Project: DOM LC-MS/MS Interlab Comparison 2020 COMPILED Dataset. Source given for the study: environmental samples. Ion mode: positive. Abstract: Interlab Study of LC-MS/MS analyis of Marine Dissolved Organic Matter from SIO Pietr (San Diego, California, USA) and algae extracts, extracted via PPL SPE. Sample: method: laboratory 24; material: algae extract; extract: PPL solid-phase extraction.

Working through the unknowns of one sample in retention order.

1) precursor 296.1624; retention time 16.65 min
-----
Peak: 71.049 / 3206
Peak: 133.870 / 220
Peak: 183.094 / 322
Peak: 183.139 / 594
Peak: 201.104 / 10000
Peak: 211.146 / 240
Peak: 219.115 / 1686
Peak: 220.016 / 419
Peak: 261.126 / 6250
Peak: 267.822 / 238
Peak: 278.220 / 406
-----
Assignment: Ion formula probably C14H27KNO3+. Another ion of the same compound would help confirm this. Confidence 0.68.
Fragment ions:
  71.049 C4H7O+
  183.139 C11H19O2+ loss of C3H8KNO
  201.104 C12H18K+ loss of C2H9NO3
  219.115 C12H20KO+ loss of C2H7NO2
  261.126 C14H22KO2+ loss of H2O + NH3

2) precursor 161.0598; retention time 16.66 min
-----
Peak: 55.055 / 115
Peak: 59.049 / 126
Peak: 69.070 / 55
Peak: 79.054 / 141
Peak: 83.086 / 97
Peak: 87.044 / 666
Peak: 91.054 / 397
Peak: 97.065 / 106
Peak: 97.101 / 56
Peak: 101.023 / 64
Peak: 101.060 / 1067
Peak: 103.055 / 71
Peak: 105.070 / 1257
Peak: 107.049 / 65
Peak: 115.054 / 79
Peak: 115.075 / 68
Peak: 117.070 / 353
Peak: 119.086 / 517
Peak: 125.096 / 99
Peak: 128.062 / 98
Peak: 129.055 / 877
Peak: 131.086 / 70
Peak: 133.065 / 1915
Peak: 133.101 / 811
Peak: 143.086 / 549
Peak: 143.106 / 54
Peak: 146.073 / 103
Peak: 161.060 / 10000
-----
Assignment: The ion is C10H9O2+.

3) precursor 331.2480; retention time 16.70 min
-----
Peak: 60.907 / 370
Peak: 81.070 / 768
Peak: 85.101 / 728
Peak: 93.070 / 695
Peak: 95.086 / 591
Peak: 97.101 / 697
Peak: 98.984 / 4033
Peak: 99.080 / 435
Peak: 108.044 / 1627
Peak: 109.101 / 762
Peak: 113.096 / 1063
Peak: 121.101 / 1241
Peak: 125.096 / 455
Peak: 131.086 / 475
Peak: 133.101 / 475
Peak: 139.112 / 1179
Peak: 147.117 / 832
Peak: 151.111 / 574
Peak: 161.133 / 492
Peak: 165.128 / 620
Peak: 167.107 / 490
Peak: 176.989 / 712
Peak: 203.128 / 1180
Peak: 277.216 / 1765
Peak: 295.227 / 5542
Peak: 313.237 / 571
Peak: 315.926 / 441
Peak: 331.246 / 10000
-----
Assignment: Losses from the precursor: H2O to 313.237, 2 H2O to 295.227, 3 H2O to 277.216. Fragments with one fitting formula: 139.112 C9H15O+, 131.086 C10H11+, 125.096 C8H13O+, 113.096 C7H13O+, 109.101 C8H13+, 108.044 C6H6NO+, 99.080 C6H11O+, 97.101 C7H13+, 95.086 C7H11+, 93.070 C7H9+, 85.101 C6H13+, 81.070 C6H9+. Formula: undetermined. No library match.

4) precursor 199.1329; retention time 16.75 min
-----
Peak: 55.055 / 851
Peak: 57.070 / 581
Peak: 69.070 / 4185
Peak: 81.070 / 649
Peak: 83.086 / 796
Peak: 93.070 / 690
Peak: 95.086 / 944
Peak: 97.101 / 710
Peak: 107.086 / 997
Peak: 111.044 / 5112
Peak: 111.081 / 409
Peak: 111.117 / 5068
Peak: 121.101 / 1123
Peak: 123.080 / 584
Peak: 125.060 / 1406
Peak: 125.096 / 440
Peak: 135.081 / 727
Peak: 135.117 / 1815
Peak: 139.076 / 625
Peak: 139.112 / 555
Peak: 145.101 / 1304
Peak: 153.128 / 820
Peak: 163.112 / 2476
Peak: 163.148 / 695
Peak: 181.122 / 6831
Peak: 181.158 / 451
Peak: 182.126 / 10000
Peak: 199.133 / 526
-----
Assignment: Likely formula C11H18O3 ([M+H]+, ion C11H19O3+). Confidence 0.94.
Fragment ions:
  55.055 C4H7+ loss of C7H12O3
  57.070 C4H9+ loss of C7H10O3
  69.070 C5H9+ loss of C6H10O3
  81.070 C6H9+ loss of C5H10O3
  83.086 C6H11+ loss of C5H8O3
  93.070 C7H9+ loss of C4H10O3
  95.086 C7H11+ loss of C4H8O3
  97.101 C7H13+ loss of C4H6O3
  107.086 C8H11+ loss of C3H8O3
  111.044 C6H7O2+ loss of C5H12O
  111.081 C7H11O+ loss of C4H8O2
  111.117 C8H15+ loss of C3H4O3
  123.080 C8H11O+ loss of C3H8O2
  125.060 C7H9O2+ loss of C4H10O
  125.096 C8H13O+ loss of C3H6O2
  135.081 C9H11O+ loss of C2H8O2
  135.117 C10H15+ loss of CH2O2 + H2O
  139.076 C8H11O2+ loss of C3H8O
  139.112 C9H15O+ loss of C2H4O2
  145.101 C11H13+ loss of 3 H2O
  153.128 C10H17O+ loss of CH2O2
  163.112 C11H15O+ loss of 2 H2O
  181.122 C11H17O2+ loss of H2O
  199.133 C11H19O3+ (precursor)

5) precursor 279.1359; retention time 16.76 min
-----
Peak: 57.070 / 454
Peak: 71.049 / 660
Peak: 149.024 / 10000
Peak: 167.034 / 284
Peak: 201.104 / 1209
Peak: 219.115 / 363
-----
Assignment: Tentative formulas, best first: C12H24O5P+ 0.84; C13H24ClO4+ 0.10. The first would be C12H23O5P as [M+H]+. If C12H24O5P+: main product ions: 71.049 C4H7O+, 57.070 C4H9+. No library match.

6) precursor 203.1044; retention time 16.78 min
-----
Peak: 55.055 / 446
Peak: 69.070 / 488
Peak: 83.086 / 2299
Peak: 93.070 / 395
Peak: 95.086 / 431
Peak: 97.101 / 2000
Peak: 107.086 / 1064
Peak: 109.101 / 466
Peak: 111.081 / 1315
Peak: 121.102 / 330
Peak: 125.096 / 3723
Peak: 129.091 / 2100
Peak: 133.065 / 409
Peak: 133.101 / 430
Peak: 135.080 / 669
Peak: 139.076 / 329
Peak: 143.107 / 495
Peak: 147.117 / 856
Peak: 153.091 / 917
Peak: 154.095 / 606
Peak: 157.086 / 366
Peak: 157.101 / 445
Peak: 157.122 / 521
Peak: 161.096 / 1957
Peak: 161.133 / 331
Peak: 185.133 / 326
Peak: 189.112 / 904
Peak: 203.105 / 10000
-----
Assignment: Ion formula probably C11H16NaO2+. Another ion of the same compound would help confirm this. Confidence 0.73.
Fragment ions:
  55.055 C4H7+ loss of C7H9NaO2
  69.070 C5H9+ loss of C6H7NaO2
  83.086 C6H11+ loss of C5H5NaO2
  93.070 C7H9+ loss of C4H7NaO2
  95.086 C7H11+ loss of C4H5NaO2
  97.101 C7H13+ loss of C4H3NaO2
  107.086 C8H11+ loss of C3H5NaO2
  109.101 C8H13+ loss of C3H3NaO2
  111.081 C7H11O+ loss of C4H5NaO
  125.096 C8H13O+ loss of C3H3NaO
  129.091 C7H13O2+ loss of C4H3Na
  133.065 C9H9O+ loss of C2H7NaO
  133.101 C10H13+ loss of CH3NaO2
  135.080 C9H11O+ loss of C2H5NaO
  139.076 C8H11O2+ loss of C3H5Na
  143.107 C8H15O2+ loss of C3HNa
  153.091 C9H13O2+ loss of C2H3Na
  161.096 C11H13O+ loss of H3NaO
  203.105 C11H16NaO2+ (precursor)

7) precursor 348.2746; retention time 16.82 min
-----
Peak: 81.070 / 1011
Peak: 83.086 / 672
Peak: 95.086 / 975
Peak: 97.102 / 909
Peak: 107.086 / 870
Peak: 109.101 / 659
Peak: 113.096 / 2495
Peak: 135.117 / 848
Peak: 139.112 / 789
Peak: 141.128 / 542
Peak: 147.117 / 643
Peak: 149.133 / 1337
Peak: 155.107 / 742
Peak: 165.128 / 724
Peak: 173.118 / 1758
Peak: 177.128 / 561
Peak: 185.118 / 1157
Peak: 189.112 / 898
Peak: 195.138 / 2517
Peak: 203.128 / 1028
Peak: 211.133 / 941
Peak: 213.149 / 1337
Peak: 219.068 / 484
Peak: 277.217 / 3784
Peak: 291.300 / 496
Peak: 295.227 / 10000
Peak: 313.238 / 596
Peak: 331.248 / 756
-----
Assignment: A weak lead: FA 18:1;O3, C18H34O5, [M+NH4]+. Confidence 0.54.
Fragment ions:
  81.070 C6H9+
  83.086 C6H11+
  95.086 C7H11+
  97.102 C7H13+
  107.086 C8H11+
  109.101 C8H13+
  113.096 C7H13O+
  135.117 C10H15+
  139.112 C9H15O+
  141.128 C9H17O+
  147.117 C11H15+
  149.133 C11H17+ loss of C7H21NO5
  155.107 C9H15O2+ loss of C9H23NO3
  165.128 C11H17O+ loss of C7H21NO4
  173.118 C9H17O3+ loss of C9H21NO2
  177.128 C12H17O+ loss of C6H21NO4
  185.118 C10H17O3+ loss of C8H21NO2
  189.112 C9H17O4+ loss of C9H21NO
  203.128 C10H19O4+ loss of C8H19NO
  277.217 C18H29O2+ loss of H9NO3
  295.227 C18H31O3+ loss of 2 H2O + NH3
  313.238 C18H33O4+ loss of H2O + NH3
  331.248 C18H35O5+ loss of NH3

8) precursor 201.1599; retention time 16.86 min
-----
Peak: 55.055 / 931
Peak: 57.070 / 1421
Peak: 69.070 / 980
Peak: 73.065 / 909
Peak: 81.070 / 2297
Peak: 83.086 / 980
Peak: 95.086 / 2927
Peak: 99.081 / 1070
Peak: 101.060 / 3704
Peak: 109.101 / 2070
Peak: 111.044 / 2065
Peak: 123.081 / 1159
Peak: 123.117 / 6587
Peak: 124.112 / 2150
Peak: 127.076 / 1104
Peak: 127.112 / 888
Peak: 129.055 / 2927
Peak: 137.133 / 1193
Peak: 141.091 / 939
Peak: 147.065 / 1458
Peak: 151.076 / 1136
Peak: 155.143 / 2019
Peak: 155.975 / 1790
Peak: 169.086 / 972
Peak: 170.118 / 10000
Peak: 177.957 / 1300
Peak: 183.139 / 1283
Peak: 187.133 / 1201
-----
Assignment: Likely formula C10H20N2O2 ([M+H]+, ion C10H21N2O2+). Confidence 0.79.
Fragment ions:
  55.055 C4H7+ loss of C6H14N2O2
  57.070 C4H9+ loss of C6H12N2O2
  69.070 C5H9+ loss of C5H12N2O2
  73.065 C4H9O+ loss of C6H12N2O
  81.070 C6H9+ loss of C4H12N2O2
  83.086 C6H11+ loss of C4H10N2O2
  95.086 C7H11+ loss of C3H10N2O2
  99.081 C6H11O+ loss of C4H10N2O
  101.060 C5H9O2+ loss of C5H12N2
  109.101 C8H13+ loss of C2H8N2O2
  123.081 C8H11O+ loss of C2H10N2O
  123.117 C9H15+ loss of CH6N2O2
  124.112 C8H14N+ loss of C2H7NO2
  127.076 C7H11O2+ loss of C3H10N2
  127.112 C8H15O+ loss of C2H6N2O
  141.091 C8H13O2+ loss of C2H8N2
  170.118 C9H16NO2+ loss of CH5N

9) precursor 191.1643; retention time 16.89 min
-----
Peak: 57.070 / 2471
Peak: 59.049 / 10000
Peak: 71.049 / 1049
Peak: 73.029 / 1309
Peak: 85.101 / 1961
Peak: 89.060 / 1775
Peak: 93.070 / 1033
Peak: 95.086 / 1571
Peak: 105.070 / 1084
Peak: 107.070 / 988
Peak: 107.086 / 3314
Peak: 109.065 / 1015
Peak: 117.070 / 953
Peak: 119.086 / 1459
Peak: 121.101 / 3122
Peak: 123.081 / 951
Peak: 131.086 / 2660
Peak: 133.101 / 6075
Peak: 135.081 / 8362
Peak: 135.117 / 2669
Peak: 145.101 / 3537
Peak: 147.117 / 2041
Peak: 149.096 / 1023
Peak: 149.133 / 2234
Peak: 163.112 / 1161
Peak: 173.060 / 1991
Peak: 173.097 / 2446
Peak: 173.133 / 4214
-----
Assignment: Likely formula C10H22O3 ([M+H]+, ion C10H23O3+).

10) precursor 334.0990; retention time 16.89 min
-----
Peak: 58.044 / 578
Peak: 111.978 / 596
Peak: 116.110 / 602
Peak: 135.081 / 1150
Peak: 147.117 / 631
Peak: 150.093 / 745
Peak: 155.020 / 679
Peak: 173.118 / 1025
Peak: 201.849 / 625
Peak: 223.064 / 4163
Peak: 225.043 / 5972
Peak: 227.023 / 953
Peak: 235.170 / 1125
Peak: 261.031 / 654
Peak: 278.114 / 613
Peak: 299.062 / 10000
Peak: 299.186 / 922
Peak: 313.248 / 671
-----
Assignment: Reads as siloxane background ion. Confidence 0.95.

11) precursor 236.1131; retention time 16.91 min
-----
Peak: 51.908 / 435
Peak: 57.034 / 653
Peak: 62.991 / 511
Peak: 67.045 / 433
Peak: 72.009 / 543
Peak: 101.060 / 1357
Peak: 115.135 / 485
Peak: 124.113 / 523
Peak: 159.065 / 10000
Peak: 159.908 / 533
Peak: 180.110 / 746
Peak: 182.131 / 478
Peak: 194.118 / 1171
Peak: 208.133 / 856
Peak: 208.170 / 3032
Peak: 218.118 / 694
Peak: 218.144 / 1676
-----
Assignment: Ion formula probably C9H18NO6+. Confidence 0.79.
Ranked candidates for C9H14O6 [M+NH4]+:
  triacetin, CC(=O)OCC(COC(C)=O)OC(C)=O, p=0.43
  something else, p=0.57
Fragment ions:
  57.034 C3H5O+ loss of C6H13NO5
  101.060 C5H9O2+ loss of C4H9NO4
  159.065 C7H11O4+ loss of C2H7NO2

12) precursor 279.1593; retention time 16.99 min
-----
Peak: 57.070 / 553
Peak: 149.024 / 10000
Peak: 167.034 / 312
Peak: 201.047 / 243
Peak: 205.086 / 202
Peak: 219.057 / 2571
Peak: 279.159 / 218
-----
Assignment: Likely formula C16H22O4 ([M+H]+, ion C16H23O4+). Confidence 0.99.
Ranked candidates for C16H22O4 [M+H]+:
  Dibutyl phthalate, CCCCOC(=O)c1ccccc1C(=O)OCCCC, p=0.30
  Diisobutyl phthalate, CC(C)COC(=O)c1ccccc1C(=O)OCC(C)C, p=0.06
  something else, p=0.64
Fragment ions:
  57.070 C4H9+
  149.024 C8H5O3+ loss of C8H18O
  279.159 C16H23O4+ (precursor)

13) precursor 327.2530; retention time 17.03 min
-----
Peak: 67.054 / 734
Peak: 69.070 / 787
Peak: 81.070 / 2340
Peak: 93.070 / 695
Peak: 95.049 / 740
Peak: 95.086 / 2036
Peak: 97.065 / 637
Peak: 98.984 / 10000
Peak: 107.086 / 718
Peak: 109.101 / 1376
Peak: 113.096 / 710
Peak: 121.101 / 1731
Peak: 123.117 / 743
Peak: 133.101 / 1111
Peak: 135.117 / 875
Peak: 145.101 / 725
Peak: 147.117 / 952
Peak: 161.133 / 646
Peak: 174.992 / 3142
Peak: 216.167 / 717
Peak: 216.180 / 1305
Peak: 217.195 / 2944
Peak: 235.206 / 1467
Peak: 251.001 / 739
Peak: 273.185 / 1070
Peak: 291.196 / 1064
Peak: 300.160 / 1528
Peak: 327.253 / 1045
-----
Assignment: The ion is C19H35O4+.

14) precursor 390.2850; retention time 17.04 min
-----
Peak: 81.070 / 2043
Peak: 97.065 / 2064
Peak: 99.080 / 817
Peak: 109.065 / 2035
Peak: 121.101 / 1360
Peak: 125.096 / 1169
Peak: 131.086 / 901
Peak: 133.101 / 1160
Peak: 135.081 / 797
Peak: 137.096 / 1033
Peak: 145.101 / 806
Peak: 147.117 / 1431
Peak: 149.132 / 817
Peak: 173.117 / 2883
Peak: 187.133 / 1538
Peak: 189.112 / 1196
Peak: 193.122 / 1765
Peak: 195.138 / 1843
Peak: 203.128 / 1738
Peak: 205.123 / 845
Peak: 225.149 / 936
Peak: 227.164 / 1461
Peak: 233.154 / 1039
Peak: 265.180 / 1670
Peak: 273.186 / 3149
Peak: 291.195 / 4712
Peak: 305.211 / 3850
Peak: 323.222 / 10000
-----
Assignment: Likely formula C20H36O6 ([M+NH4]+, ion C20H40NO6+). Confidence 0.86.
Fragment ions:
  81.070 C6H9+
  97.065 C6H9O+
  99.080 C6H11O+
  109.065 C7H9O+
  125.096 C8H13O+
  131.086 C10H11+
  133.101 C10H13+
  135.081 C9H11O+
  137.096 C9H13O+
  145.101 C11H13+
  147.117 C11H15+
  149.132 C11H17+
  173.117 C9H17O3+
  187.133 C10H19O3+
  189.112 C9H17O4+
  193.122 C12H17O2+ loss of C8H23NO4
  195.138 C12H19O2+ loss of C8H21NO4
  203.128 C10H19O4+ loss of C10H21NO2
  205.123 C13H17O2+ loss of C7H23NO4
  227.164 C13H23O3+ loss of C7H17NO3
  273.186 C18H25O2+ loss of C2H15NO4
  291.195 C18H27O3+ loss of C2H13NO3
  305.211 C19H29O3+ loss of CH11NO3
  323.222 C19H31O4+ loss of CH9NO2

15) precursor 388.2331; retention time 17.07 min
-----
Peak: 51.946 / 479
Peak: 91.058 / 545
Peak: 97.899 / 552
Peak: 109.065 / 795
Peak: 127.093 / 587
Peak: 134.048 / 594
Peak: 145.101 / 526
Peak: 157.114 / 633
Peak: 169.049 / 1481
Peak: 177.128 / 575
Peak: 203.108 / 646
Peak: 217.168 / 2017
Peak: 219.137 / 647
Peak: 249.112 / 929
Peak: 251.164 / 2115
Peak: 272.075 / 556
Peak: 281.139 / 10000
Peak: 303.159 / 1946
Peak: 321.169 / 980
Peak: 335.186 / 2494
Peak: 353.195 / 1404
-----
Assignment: The ion is C19H34NO7+.

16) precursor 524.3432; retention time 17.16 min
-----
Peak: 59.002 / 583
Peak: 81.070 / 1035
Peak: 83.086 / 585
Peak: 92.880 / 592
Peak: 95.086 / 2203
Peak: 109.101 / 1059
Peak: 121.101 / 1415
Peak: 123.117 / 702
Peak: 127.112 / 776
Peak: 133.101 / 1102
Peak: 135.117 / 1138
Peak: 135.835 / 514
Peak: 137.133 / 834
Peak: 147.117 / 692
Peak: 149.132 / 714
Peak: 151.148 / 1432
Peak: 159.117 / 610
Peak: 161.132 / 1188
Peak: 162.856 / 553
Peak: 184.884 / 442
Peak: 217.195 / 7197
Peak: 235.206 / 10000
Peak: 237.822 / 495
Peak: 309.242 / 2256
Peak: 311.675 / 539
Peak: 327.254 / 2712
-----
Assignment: Tentative formulas, best first: C25H50NO10+ 0.74. The first would be C25H46O10 as [M+NH4]+. If C25H50NO10+: fragments: 327.254 C19H35O4+, 235.206 C16H27O+, 217.195 C16H25+, 161.132 C12H17+, 159.117 C12H15+, 151.148 C11H19+, 149.132 C11H17+, 147.117 C11H15+, 137.133 C10H17+, 135.117 C10H15+, 133.101 C10H13+, 127.112 C8H15O+, 123.117 C9H15+, 109.101 C8H13+, 95.086 C7H11+, 83.086 C6H11+, 81.070 C6H9+. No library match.

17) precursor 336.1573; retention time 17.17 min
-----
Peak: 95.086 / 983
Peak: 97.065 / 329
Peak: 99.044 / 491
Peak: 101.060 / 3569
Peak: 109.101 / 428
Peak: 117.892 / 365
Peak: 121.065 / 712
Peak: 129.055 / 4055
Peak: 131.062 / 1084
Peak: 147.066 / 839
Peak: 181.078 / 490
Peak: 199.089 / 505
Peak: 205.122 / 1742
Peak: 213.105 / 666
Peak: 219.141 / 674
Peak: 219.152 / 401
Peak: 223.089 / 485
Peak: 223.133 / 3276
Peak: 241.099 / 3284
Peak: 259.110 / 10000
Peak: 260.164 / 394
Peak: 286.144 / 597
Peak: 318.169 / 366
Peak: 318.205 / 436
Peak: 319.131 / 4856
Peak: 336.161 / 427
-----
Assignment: Likely formula C15H23ClO5 ([M+NH4]+, ion C15H27ClNO5+). Confidence 0.77.
Fragment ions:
  95.086 C7H11+
  99.044 C5H7O2+
  101.060 C5H9O2+
  109.101 C8H13+
  121.065 C8H9O+
  129.055 C6H9O3+
  131.062 C7H12Cl+
  147.066 C6H11O4+ loss of C9H16ClNO
  181.078 C11H14Cl+ loss of C4H13NO5
  199.089 C11H16ClO+ loss of C4H11NO4
  205.122 C13H17O2+ loss of C2H10ClNO3
  213.105 C12H18ClO+ loss of C3H9NO4
  223.089 C13H16ClO+ loss of C2H11NO4
  223.133 C13H19O3+ loss of C2H8ClNO2
  241.099 C13H18ClO2+ loss of C2H9NO3
  259.110 C13H20ClO3+ loss of C2H7NO2
  319.131 C15H24ClO5+ loss of NH3
  336.161 C15H27ClNO5+ (precursor)

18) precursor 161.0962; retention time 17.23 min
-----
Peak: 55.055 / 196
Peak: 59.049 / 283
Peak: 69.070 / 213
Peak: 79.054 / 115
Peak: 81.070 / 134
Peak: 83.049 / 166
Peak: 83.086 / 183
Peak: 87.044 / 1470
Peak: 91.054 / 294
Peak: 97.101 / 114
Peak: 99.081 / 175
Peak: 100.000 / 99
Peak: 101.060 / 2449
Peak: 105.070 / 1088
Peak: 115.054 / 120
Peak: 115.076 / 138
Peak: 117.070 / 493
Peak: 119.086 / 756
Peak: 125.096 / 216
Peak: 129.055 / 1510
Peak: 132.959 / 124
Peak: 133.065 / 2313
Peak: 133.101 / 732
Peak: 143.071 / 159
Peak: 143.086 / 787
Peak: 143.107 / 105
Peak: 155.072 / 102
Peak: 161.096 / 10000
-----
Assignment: The ion is C11H13O+. Confidence 0.94.
Fragment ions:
  55.055 C4H7+ loss of C7H6O
  59.049 C3H7O+ loss of C8H6
  69.070 C5H9+ loss of C6H4O
  79.054 C6H7+ loss of C5H6O
  81.070 C6H9+ loss of C5H4O
  83.049 C5H7O+ loss of C6H6
  91.054 C7H7+ loss of C4H6O
  105.070 C8H9+ loss of C3H4O
  115.054 C9H7+ loss of C2H6O
  117.070 C9H9+ loss of C2H4O
  119.086 C9H11+ loss of C2H2O
  133.065 C9H9O+ loss of C2H4
  133.101 C10H13+ loss of CO
  143.086 C11H11+ loss of H2O
  161.096 C11H13O+ (precursor)

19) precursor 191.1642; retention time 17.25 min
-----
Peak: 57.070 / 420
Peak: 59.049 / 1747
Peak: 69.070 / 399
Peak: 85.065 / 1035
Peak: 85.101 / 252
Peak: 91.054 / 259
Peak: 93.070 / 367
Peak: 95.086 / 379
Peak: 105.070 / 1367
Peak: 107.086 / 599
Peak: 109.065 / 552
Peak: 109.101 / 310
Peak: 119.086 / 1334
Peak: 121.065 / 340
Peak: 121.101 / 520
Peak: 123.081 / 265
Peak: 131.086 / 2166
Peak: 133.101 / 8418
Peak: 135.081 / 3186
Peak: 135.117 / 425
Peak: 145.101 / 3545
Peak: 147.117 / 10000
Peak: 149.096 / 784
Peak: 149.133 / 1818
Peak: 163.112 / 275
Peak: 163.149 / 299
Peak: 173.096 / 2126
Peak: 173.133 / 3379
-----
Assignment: Likely formula C10H22O3 ([M+H]+, ion C10H23O3+). Much of the strong signal is not assigned to this ion.
